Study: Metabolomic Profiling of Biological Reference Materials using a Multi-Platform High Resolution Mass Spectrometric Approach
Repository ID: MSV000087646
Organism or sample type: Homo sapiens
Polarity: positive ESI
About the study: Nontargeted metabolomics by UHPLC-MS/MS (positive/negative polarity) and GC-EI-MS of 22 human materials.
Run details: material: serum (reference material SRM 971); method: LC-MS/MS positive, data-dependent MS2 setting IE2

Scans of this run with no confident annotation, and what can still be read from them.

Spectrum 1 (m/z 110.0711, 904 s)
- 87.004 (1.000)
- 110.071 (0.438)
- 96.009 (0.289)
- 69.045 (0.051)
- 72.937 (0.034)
Best ion formula, uncertain: C5H8N3+. A better scan would help confirm this. Some main peaks are unassigned, so the spectrum may be mixed.

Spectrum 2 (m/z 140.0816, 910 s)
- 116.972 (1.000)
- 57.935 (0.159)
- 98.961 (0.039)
Ion C6H10N3O+, likely [M+H]+ of C6H9N3O; structure open. Some main peaks are unassigned, so the spectrum may be mixed.

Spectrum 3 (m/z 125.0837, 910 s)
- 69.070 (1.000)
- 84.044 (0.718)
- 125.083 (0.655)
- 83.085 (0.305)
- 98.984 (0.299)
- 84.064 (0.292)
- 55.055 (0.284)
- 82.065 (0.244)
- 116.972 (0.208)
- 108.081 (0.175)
By mass alone: 108.081 C7H10N+, 84.044 C4H6NO+, 83.085 C6H11+, 82.065 C5H8N+, 69.070 C5H9+, 55.055 C4H7+. Often a marker: 84.044 (glutamate or glutamine fragment); isomers are possible.

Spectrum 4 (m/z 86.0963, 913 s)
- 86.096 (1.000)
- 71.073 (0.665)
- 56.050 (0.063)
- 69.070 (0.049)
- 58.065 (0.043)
Best ion formula, uncertain: C5H12N+. Possibly formed in the source. (p = 0.84).
Peaks:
m/z 56.050 C3H6N+ (C2H6 lost)
m/z 58.065 C3H8N+ (C2H4 lost)
m/z 69.070 C5H9+ (NH3 lost)
m/z 86.096 C5H12N+ precursor

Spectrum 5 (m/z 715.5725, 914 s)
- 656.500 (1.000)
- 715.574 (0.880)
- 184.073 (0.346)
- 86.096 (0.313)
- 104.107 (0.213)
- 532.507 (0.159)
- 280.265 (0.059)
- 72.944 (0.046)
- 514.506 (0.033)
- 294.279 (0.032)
Likely the lipid SM 35:2;O2 (C40H79N2O6P, [M+H]+). (p = 0.85).
Peaks:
m/z 86.096 C5H12N+
m/z 104.107 C5H14NO+
m/z 184.073 C5H15NO4P+
m/z 532.507 C35H66NO2+
m/z 656.500 C37H71NO6P+ (C3H9N lost)
m/z 715.574 C40H80N2O6P+ precursor

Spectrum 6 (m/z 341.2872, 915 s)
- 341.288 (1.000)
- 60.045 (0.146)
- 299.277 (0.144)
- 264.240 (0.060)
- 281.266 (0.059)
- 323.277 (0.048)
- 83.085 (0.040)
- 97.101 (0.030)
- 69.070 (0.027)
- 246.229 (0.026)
Best ion formula, uncertain: C20H38NO3+. What was isolated is the M+1 isotope of that ion.

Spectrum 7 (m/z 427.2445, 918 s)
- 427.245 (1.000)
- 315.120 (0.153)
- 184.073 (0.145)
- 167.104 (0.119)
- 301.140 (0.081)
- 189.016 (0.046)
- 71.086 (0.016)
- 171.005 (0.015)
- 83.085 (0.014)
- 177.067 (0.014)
By mass alone: 83.085 C6H11+, 71.086 C5H11+. Candidate ion formulas, none certain: C24H36NaO5+, score 0.22.

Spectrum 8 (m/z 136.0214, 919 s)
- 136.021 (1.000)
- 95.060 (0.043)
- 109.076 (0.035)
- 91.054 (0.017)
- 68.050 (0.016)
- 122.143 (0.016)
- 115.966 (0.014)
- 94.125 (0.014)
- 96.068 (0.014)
Best ion formula, uncertain: C7H6NS+.

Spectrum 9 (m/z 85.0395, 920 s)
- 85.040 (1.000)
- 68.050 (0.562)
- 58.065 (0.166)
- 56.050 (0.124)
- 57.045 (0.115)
Ion C3H5N2O+, likely [M+H]+ of C3H4N2O; structure open.

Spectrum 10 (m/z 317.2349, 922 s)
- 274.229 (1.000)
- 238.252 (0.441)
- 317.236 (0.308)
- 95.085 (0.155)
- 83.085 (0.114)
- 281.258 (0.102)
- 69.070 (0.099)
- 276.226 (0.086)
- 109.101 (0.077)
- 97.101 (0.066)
Neutral losses: HCl to 281.258, HNCO to 274.229. By mass alone: 109.101 C8H13+, 97.101 C7H13+, 95.085 C7H11+, 83.085 C6H11+, 69.070 C5H9+.

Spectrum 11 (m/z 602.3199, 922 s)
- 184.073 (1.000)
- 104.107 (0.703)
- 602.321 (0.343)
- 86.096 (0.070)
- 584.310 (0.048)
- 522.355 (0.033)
By mass alone: 104.107 C5H14NO+, 86.096 C5H12N+. Often a marker: 104.107 (choline); isomers are possible.

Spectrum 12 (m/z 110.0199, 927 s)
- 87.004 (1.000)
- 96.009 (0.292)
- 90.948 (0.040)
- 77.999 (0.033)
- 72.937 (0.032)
Reads as magnesium adduct ion (MgC2H4N3O+). (p = 0.92)

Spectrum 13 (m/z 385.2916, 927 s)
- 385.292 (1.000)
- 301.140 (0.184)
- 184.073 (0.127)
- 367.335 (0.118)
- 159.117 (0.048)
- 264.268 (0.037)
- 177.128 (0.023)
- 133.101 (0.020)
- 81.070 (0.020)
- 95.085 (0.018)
By mass alone: 159.117 C12H15+, 133.101 C10H13+, 95.085 C7H11+, 81.070 C6H9+.

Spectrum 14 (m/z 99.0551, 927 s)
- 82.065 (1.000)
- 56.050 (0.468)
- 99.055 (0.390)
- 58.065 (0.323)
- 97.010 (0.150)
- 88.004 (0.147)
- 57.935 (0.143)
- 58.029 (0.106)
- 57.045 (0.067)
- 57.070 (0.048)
Ion C4H7N2O+, likely [M+H]+ of C4H6N2O; structure open.

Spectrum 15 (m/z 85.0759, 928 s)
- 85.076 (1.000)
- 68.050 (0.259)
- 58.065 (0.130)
Ion C4H9N2+, likely [M+H]+ of C4H8N2; structure open. (p = 0.70).
Peaks:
m/z 58.065 C3H8N+ (HCN lost)
m/z 68.050 C4H6N+ (NH3 lost)
m/z 85.076 C4H9N2+ precursor
Ranked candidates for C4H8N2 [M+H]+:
4-aminobutanenitrile, N#CCCCN: 0.23
3,4-dihydro-2H-pyrrol-5-amine, NC1=NCCC1: 0.04
not listed: 0.73

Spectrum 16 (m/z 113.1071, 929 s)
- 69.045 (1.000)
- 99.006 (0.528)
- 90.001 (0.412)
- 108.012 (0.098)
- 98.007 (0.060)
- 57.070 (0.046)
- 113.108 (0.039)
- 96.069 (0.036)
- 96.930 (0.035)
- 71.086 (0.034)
Ion C6H13N2+, likely [M+H]+ of C6H12N2; structure open. (p = 0.87).
Peaks:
m/z 57.070 C4H9+ (C2H4N2 lost)
m/z 69.045 C3H5N2+ (C3H8 lost)
m/z 113.108 C6H13N2+ precursor

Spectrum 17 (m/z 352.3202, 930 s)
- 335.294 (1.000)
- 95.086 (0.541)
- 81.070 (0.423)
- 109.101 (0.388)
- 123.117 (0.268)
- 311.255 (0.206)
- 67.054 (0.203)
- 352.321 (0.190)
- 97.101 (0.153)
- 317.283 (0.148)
Ion C22H42NO2+, likely [M+NH4]+ of C22H38O2; structure open. Likely class: Fatty Acyls. (p = 0.89).
Peaks:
m/z 67.054 C5H7+
m/z 81.070 C6H9+
m/z 95.086 C7H11+
m/z 97.101 C7H13+
m/z 109.101 C8H13+
m/z 123.117 C9H15+
m/z 317.283 C22H37O+ (H2O + NH3 lost)
m/z 335.294 C22H39O2+ (NH3 lost)
m/z 352.321 C22H42NO2+ precursor

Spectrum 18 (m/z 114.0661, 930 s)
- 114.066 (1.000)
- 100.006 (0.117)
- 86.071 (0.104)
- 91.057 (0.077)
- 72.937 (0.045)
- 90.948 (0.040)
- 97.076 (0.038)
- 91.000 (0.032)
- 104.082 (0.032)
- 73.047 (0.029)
Ion C4H8N3O+, likely [M+H]+ of C4H7N3O; structure open.

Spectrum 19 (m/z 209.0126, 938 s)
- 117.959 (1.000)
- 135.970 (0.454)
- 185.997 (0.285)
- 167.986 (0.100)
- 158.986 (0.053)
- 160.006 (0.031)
Likely inorganic or metal-containing ion. (p = 0.80)

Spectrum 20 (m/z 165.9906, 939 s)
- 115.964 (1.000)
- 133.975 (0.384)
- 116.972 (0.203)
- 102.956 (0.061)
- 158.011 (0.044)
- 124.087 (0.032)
Likely inorganic or metal-containing ion. (p = 0.80)

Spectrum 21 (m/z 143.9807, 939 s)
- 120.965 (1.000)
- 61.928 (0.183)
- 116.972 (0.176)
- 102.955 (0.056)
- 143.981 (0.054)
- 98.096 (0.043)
Likely inorganic or metal-containing ion. (p = 0.80)

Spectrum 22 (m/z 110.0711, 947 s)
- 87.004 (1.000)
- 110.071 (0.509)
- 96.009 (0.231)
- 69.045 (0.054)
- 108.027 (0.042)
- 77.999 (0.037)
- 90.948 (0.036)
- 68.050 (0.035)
Best ion formula, uncertain: C5H8N3+. A better scan would help confirm this. Some main peaks are unassigned, so the spectrum may be mixed.

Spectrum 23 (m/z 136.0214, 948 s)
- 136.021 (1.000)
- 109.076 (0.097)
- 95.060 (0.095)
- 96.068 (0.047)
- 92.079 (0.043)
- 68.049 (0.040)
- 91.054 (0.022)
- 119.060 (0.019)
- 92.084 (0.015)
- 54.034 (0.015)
Best ion formula, uncertain: C7H6NS+.

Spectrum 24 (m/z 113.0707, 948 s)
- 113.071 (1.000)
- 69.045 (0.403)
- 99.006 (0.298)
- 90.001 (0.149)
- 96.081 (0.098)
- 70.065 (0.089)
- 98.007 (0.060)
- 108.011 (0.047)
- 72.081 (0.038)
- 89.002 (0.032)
Ion C5H9N2O+, likely [M+H]+ of C5H8N2O; structure open.

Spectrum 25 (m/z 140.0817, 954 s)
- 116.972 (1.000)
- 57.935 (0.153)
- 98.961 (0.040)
Ion C6H10N3O+, likely [M+H]+ of C6H9N3O; structure open. Some main peaks are unassigned, so the spectrum may be mixed.

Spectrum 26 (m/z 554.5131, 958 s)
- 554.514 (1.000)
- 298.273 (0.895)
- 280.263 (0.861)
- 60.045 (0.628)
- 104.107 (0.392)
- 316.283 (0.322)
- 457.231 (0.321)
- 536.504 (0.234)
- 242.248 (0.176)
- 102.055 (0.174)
Likely the lipid Cer 34:1;O3 (C34H67NO4, [M+H]+). (p = 0.72).
Peaks:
m/z 60.045 C2H6NO+
m/z 102.055 C4H8NO2+
m/z 104.107 C5H14NO+
m/z 242.248 C15H32NO+
m/z 280.263 C18H34NO+
m/z 298.273 C18H36NO2+
m/z 316.283 C18H38NO3+
m/z 536.504 C34H66NO3+ (H2O lost)
m/z 554.514 C34H68NO4+ precursor

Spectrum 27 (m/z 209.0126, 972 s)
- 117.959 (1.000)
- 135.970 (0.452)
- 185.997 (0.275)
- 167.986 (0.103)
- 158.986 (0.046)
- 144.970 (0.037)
Likely inorganic or metal-containing ion. (p = 0.80)

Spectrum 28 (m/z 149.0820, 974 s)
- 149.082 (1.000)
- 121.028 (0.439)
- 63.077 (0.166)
Best ion formula, uncertain: C7H9N4+. A better scan would help confirm this.

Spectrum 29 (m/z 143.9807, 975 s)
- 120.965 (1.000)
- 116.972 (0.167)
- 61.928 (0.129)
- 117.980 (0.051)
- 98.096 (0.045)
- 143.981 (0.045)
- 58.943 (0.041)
Likely inorganic or metal-containing ion. (p = 0.80)

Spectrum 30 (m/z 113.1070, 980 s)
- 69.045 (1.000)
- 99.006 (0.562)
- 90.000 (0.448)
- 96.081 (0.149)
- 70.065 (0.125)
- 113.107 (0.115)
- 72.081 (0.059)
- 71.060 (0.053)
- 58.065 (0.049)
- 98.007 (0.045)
Ion C6H13N2+, likely [M+H]+ of C6H12N2; structure open. (p = 0.89).
Peaks:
m/z 58.065 C3H8N+ (C3H5N lost)
m/z 69.045 C3H5N2+ (C3H8 lost)
m/z 70.065 C4H8N+ (C2H5N lost)
m/z 71.060 C3H7N2+ (C3H6 lost)
m/z 72.081 C4H10N+ (C2H3N lost)
m/z 96.081 C6H10N+ (NH3 lost)
m/z 113.107 C6H13N2+ precursor

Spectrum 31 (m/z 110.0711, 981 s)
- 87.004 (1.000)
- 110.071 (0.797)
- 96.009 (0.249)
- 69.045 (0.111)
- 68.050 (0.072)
Best ion formula, uncertain: C5H8N3+. A better scan would help confirm this. Some main peaks are unassigned, so the spectrum may be mixed.

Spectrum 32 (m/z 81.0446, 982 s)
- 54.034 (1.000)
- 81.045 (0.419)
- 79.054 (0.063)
Neutral losses: HCN to 54.034. By mass alone: 54.034 C3H4N+. Candidate ion formulas, none certain: C4H5N2+, score 0.83. If right, neutral C4H4N2, [M+H]+.

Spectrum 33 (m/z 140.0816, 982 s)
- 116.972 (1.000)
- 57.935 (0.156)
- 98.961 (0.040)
Ion C6H10N3O+, likely [M+H]+ of C6H9N3O; structure open. Some main peaks are unassigned, so the spectrum may be mixed.

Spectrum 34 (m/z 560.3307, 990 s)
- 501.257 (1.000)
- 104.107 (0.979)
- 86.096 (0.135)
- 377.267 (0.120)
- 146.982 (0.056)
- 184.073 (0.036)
Likely the lipid LPC 18:1;O (C26H52NO8P, [M+Na]+). (p = 0.88).
Peaks:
m/z 86.096 C5H12N+
m/z 104.107 C5H14NO+
m/z 146.982 C2H5NaO4P+
m/z 501.257 C23H43NaO8P+ (C3H9N lost)
